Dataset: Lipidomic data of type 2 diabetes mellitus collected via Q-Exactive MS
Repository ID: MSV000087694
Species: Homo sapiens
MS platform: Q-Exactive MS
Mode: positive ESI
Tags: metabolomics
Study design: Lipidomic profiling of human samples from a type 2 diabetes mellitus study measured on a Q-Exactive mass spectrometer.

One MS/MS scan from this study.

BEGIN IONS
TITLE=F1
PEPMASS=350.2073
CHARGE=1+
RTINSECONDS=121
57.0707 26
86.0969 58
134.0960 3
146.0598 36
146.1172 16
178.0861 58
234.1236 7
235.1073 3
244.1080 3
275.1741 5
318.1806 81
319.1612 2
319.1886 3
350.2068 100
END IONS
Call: Tentative composition C18H28N3O4+.
Peaks:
  57.0707: C4H9+
  86.0969: C5H12N+
  146.0598: C9H8NO+
  146.1172: C7H16NO2+
  178.0861: C10H12NO2+ loss of C8H16N2O2
  234.1236: C12H16N3O2+ loss of C6H12O2
  350.2068: C18H28N3O4+ precursor
